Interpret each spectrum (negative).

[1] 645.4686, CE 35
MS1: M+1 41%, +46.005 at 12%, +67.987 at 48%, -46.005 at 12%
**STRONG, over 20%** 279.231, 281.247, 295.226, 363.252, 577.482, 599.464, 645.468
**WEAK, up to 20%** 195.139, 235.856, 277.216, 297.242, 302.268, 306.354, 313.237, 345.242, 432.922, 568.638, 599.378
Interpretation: Best ion formula, uncertain: C37H66NaO7-. This ion alone may not settle the call. tR 4.4 min.
Annotated peaks: 195.139 C12H19O2- | 599.464 C36H64NaO5- loss of CH2O2 | 645.468 C37H66NaO7- precursor

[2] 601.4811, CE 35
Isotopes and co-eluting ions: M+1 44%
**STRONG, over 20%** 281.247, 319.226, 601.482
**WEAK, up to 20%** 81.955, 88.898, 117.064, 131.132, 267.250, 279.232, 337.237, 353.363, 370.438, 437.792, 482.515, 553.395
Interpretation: Best ion formula, uncertain: C38H65O5-. A better scan would help confirm this. tR 4.4 min.
Annotated peaks: 279.232 C18H31O2- | 281.247 C18H33O2- | 319.226 C20H31O3- | 337.237 C20H33O4- | 601.482 C38H65O5- precursor

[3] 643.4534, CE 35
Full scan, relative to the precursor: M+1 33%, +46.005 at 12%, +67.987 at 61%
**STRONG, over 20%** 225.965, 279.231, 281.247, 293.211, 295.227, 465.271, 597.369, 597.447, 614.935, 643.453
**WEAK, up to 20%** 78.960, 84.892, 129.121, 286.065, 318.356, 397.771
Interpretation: Best ion formula, uncertain: C37H64NaO7-. This ion alone may not settle the call. tR 4.4 min.
Annotated peaks: 597.447 C36H62NaO5- loss of CH2O2 | 643.453 C37H64NaO7- precursor

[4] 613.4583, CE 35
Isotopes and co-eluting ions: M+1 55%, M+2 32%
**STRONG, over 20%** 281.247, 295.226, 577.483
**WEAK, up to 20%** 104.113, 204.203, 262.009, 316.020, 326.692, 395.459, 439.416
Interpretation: C36H66ClO5-; most likely C36H66O5 as [M+Cl]-. No structure assigned. This ion alone may not settle the call. tR 4.4 min.
Annotated peaks: 281.247 C18H33O2- | 295.226 C18H31O3- | 395.459 C28H59- | 439.416 C28H55O3- | 577.483 C36H65O5- loss of HCl

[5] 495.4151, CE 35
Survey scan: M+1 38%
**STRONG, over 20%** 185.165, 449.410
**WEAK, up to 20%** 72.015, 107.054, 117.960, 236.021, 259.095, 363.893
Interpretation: Best ion formula, uncertain: C29H55N2O4-. tR 4.4 min.
Annotated peaks: 185.165 C10H21N2O- | 449.410 C28H53N2O2- loss of CH2O2

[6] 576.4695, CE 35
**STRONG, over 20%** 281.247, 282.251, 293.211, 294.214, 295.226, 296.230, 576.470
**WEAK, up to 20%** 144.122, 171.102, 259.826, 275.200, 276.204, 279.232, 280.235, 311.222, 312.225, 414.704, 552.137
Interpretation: Best ion formula, uncertain: C36H63O5-. The selected precursor is its M+1 isotope peak. tR 4.4 min.

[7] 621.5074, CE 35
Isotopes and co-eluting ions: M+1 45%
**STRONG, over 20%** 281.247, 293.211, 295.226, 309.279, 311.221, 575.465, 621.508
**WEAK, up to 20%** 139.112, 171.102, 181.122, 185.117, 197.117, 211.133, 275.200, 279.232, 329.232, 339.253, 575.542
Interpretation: Best ion formula, uncertain: C38H69O6-. tR 4.4 min.
Annotated peaks: 171.102 C9H15O3- | 197.117 C11H17O3- | 211.133 C12H19O3- | 275.200 C18H27O2- | 279.232 C18H31O2- | 281.247 C18H33O2- | 293.211 C18H29O3- | 295.226 C18H31O3- | 309.279 C20H37O2- | 311.221 C18H31O4- | 329.232 C18H33O5- | 339.253 C20H35O4- | 575.465 C36H63O5- loss of C2H6O | 621.508 C38H69O6- precursor

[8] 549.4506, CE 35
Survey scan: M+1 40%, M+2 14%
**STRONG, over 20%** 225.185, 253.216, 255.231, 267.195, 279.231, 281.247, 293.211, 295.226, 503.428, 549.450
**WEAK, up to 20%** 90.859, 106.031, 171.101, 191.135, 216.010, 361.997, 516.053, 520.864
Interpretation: Best ion formula, uncertain: C34H61O5-. tR 4.4 min.
Annotated peaks: 171.101 C9H15O3- | 225.185 C14H25O2- | 253.216 C16H29O2- | 255.231 C16H31O2- | 267.195 C16H27O3- | 279.231 C18H31O2- | 281.247 C18H33O2- | 293.211 C18H29O3- | 295.226 C18H31O3- | 549.450 C34H61O5- precursor

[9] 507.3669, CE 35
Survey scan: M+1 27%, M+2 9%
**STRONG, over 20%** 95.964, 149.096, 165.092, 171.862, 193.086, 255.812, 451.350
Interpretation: C30H51O6-; most likely C30H52O6 as [M-H]-. No structure assigned. A better scan would help confirm this. tR 4.4 min.
Annotated peaks: 149.096 C10H13O- | 165.092 C10H13O2- | 193.086 C11H13O3-

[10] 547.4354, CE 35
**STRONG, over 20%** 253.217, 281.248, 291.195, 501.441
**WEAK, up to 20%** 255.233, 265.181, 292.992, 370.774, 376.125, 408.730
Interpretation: Best ion formula, uncertain: C34H59O5-. A better scan would help confirm this. Some main peaks are unassigned, so the spectrum may be mixed. tR 4.4 min.

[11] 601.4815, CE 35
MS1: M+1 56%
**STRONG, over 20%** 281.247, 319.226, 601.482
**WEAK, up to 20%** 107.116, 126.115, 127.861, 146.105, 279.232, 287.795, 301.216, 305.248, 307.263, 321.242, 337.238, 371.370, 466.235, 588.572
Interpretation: Best ion formula, uncertain: C38H65O5-. tR 4.4 min.
Annotated peaks: 279.232 C18H31O2- | 281.247 C18H33O2- | 301.216 C20H29O2- | 305.248 C20H33O2- | 307.263 C20H35O2- | 319.226 C20H31O3- | 321.242 C20H33O3- | 337.238 C20H33O4- | 371.370 C27H47- | 601.482 C38H65O5- precursor

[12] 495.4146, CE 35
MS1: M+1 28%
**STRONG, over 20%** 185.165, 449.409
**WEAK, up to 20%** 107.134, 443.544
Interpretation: Best ion formula, uncertain: C29H55N2O4-. tR 4.4 min.
Annotated peaks: 185.165 C10H21N2O- | 449.409 C28H53N2O2- loss of CH2O2

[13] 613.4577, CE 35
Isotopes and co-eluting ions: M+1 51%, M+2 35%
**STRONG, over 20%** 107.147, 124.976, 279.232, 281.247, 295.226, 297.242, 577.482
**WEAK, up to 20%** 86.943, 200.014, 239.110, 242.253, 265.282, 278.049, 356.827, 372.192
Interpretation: C36H66ClO5-; most likely C36H66O5 as [M+Cl]-. No structure assigned. This ion alone may not settle the call. tR 4.4 min.
Annotated peaks: 279.232 C18H31O2- | 281.247 C18H33O2- | 295.226 C18H31O3- | 297.242 C18H33O3- | 577.482 C36H65O5- loss of HCl

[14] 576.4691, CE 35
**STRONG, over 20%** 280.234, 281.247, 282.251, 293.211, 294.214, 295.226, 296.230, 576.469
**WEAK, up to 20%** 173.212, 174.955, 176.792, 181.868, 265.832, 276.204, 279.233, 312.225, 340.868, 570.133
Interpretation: Best ion formula, uncertain: C36H63O5-. The selected precursor is its M+1 isotope peak. tR 4.4 min.

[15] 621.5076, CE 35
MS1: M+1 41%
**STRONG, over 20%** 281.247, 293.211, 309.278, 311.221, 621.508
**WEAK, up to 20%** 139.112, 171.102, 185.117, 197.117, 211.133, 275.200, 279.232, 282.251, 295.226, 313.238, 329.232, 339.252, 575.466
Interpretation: Best ion formula, uncertain: C38H69O6-. tR 4.5 min.
Annotated peaks: 171.102 C9H15O3- | 197.117 C11H17O3- | 211.133 C12H19O3- | 279.232 C18H31O2- | 281.247 C18H33O2- | 293.211 C18H29O3- | 295.226 C18H31O3- | 309.278 C20H37O2- | 311.221 C18H31O4- | 329.232 C18H33O5- | 339.252 C20H35O4- | 575.466 C36H63O5- loss of C2H6O | 621.508 C38H69O6- precursor

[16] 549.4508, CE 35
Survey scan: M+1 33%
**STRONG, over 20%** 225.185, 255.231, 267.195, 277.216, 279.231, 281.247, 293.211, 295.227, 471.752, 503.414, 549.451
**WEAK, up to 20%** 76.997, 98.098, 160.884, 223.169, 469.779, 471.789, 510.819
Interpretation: Best ion formula, uncertain: C34H61O5-. tR 4.5 min.
Annotated peaks: 223.169 C14H23O2- | 225.185 C14H25O2- | 255.231 C16H31O2- | 267.195 C16H27O3- | 277.216 C18H29O2- | 279.231 C18H31O2- | 281.247 C18H33O2- | 293.211 C18H29O3- | 295.227 C18H31O3- | 549.451 C34H61O5- precursor

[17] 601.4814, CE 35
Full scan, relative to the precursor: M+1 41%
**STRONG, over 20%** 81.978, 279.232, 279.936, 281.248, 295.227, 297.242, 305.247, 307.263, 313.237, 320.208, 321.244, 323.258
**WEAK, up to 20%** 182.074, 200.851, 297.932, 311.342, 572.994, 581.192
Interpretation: C38H65O5-; most likely C38H66O5 as [M-H]-. No structure assigned. A better scan would help confirm this. tR 4.5 min.
Annotated peaks: 279.232 C18H31O2- | 281.248 C18H33O2- | 295.227 C18H31O3- | 297.242 C18H33O3- | 305.247 C20H33O2- | 307.263 C20H35O2- | 313.237 C18H33O4- | 321.244 C20H33O3- | 323.258 C20H35O3-

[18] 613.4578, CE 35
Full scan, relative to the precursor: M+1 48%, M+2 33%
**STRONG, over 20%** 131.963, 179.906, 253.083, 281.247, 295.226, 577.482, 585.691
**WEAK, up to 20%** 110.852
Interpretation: C36H66ClO5-; most likely C36H66O5 as [M+Cl]-. No structure assigned. Likely class: Fatty Acyls. This ion alone may not settle the call. tR 4.5 min.
Annotated peaks: 253.083 C10H18ClO5- | 281.247 C18H33O2- | 295.226 C18H31O3- | 577.482 C36H65O5- loss of HCl

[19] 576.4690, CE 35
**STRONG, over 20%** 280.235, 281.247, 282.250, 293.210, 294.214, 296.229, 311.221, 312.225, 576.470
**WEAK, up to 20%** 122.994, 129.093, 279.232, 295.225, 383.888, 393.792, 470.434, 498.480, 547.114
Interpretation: Best ion formula, uncertain: C36H63O5-. The selected precursor is its M+1 isotope peak. tR 4.5 min.

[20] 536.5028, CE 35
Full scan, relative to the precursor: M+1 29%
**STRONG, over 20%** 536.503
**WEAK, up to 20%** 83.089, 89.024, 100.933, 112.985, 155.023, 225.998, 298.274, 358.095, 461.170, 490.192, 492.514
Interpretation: C34H66NO3-; most likely C34H67NO3 as [M-H]-. No structure assigned. tR 4.5 min.

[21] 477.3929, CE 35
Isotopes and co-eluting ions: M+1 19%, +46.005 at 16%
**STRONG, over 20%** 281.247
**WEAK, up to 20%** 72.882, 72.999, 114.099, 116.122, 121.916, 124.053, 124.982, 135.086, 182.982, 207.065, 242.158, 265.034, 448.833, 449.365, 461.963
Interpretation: Best ion formula, uncertain: C30H53O4-. A better scan would help confirm this. tR 4.5 min.
Annotated peaks: 281.247 C18H33O2- | 449.365 C28H49O4- loss of C2H4

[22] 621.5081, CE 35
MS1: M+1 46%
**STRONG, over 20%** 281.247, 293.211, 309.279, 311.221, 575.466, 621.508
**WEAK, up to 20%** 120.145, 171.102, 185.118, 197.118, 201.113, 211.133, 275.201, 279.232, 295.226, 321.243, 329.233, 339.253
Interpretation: Best ion formula, uncertain: C38H69O6-. tR 4.5 min.
Annotated peaks: 171.102 C9H15O3- | 211.133 C12H19O3- | 275.201 C18H27O2- | 279.232 C18H31O2- | 281.247 C18H33O2- | 293.211 C18H29O3- | 295.226 C18H31O3- | 309.279 C20H37O2- | 311.221 C18H31O4- | 329.233 C18H33O5- | 339.253 C20H35O4- | 575.466 C36H63O5- loss of C2H6O | 621.508 C38H69O6- precursor

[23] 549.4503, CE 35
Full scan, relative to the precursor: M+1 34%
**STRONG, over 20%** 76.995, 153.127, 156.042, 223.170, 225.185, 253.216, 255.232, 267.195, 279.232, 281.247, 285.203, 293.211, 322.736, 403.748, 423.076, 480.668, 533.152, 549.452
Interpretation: Best ion formula, uncertain: C34H61O5-. tR 4.5 min.
Annotated peaks: 153.127 C10H17O- | 223.170 C14H23O2- | 225.185 C14H25O2- | 253.216 C16H29O2- | 255.232 C16H31O2- | 267.195 C16H27O3- | 279.232 C18H31O2- | 281.247 C18H33O2- | 285.203 C16H29O4- | 293.211 C18H29O3- | 549.452 C34H61O5- precursor

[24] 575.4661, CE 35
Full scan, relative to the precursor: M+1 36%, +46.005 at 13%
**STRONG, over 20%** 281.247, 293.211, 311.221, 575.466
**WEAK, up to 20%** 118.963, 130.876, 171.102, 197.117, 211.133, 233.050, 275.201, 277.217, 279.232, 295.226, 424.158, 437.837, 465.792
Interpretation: Best ion formula, uncertain: C36H63O5-. Likely class: Fatty Acyls. tR 4.5 min.
Annotated peaks: 211.133 C12H19O3- | 279.232 C18H31O2- | 281.247 C18H33O2- | 293.211 C18H29O3- | 295.226 C18H31O3- | 311.221 C18H31O4- | 575.466 C36H63O5- precursor

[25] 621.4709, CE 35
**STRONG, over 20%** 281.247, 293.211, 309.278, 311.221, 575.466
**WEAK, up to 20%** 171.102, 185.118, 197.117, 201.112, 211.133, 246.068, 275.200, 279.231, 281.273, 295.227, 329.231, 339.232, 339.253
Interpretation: Best ion formula, uncertain: C37H65O7-. The spectrum may be mixed. tR 4.5 min.
Annotated peaks: 171.102 C9H15O3- | 211.133 C12H19O3- | 275.200 C18H27O2- | 281.247 C18H33O2- | 293.211 C18H29O3- | 295.227 C18H31O3- | 309.278 C20H37O2- | 311.221 C18H31O4- | 339.253 C20H35O4- | 575.466 C36H63O5- loss of CH2O2

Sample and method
Organism or sample type: Homo sapiens
MS platform: Obitrap ID-X Tribrid
Study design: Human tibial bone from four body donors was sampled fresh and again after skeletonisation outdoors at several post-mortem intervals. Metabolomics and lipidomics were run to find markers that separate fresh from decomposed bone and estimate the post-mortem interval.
Run details: method: HILIC, negative ESI, metabolomics; decomposition stage: Skeletonised; clinical group: deceased body donor; material: tibial bone; time: 872 days post-mortem
Title: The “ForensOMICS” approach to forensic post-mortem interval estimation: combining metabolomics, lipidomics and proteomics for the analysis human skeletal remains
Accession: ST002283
